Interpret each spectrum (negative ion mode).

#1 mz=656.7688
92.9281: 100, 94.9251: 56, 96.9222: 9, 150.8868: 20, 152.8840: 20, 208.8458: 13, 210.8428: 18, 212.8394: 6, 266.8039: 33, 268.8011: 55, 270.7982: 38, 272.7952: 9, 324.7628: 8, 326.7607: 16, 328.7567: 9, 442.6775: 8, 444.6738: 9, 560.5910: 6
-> Reads as inorganic or metal-containing ion. (p = 0.65).

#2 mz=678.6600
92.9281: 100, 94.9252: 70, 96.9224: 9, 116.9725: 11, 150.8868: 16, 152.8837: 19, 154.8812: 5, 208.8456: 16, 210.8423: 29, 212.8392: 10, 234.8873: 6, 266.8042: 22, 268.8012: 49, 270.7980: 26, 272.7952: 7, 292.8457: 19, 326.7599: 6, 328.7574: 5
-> Reads as inorganic or metal-containing ion. (p = 0.65).

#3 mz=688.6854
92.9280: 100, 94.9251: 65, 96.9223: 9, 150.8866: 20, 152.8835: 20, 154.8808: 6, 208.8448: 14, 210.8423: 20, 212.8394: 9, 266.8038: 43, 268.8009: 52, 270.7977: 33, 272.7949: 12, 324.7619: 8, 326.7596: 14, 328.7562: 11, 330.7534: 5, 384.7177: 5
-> Reads as inorganic or metal-containing ion. (p = 0.65).

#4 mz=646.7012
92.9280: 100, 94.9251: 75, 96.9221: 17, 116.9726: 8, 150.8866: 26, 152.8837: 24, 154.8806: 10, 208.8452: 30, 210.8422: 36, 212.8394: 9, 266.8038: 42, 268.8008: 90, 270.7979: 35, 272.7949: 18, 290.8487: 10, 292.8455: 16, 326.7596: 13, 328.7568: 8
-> Reads as inorganic or metal-containing ion. (p = 0.65).

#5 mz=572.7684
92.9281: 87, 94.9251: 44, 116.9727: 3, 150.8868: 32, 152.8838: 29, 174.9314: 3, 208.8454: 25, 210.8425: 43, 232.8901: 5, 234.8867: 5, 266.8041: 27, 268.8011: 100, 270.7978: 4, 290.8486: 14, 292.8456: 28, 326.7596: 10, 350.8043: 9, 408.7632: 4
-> Reads as inorganic or metal-containing ion. (p = 0.65).

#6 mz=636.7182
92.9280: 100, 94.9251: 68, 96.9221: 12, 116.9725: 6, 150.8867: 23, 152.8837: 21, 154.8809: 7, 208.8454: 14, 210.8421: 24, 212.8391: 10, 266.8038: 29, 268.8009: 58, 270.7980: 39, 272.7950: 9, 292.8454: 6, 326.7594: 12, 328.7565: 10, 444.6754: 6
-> Reads as inorganic or metal-containing ion. (p = 0.65).

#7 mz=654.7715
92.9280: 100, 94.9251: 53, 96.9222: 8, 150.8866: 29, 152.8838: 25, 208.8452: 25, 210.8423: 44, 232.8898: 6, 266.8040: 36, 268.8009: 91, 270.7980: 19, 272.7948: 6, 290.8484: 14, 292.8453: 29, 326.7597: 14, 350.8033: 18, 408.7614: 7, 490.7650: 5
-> Reads as inorganic or metal-containing ion. (p = 0.65).

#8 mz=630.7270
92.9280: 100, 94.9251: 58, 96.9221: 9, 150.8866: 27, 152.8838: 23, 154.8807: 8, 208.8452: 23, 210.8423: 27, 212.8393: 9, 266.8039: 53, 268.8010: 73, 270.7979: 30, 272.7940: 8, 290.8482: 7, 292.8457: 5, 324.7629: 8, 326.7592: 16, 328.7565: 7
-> Reads as inorganic or metal-containing ion. (p = 0.65).

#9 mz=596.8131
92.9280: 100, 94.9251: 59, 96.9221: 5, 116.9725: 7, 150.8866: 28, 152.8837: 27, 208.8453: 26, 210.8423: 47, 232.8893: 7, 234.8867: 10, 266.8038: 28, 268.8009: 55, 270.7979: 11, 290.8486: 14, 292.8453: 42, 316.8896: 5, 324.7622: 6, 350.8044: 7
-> Reads as inorganic or metal-containing ion. (p = 0.65).

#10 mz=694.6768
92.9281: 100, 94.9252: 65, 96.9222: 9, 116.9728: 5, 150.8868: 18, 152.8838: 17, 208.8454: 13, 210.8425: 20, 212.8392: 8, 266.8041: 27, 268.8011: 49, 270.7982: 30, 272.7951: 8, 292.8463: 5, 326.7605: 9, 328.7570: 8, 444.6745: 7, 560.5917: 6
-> Reads as inorganic or metal-containing ion. (p = 0.65).

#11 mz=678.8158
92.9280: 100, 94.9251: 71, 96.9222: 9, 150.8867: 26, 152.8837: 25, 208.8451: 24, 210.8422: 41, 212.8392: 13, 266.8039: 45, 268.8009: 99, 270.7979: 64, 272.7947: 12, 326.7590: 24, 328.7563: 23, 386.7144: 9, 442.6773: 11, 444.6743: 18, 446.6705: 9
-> Reads as inorganic or metal-containing ion. (p = 0.65).

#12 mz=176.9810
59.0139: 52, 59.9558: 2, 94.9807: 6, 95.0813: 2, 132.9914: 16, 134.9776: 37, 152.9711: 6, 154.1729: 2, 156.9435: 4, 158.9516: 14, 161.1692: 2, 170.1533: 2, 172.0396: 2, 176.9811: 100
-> Precursor loses CO2 to 132.9914.

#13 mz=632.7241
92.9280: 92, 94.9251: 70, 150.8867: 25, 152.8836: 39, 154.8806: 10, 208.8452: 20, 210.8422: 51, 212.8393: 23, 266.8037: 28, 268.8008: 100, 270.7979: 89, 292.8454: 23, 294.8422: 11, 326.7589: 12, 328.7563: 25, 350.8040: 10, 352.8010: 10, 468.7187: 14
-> Reads as inorganic or metal-containing ion. (p = 0.65).

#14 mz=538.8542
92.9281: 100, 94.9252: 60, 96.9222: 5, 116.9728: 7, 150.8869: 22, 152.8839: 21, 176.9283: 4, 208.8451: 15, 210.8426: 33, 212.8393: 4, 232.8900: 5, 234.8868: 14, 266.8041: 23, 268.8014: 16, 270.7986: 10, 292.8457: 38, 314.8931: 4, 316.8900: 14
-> Reads as inorganic or metal-containing ion. (p = 0.80).

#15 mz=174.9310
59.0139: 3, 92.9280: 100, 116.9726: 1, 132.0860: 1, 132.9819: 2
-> Reads as inorganic or metal-containing ion. (p = 0.65).
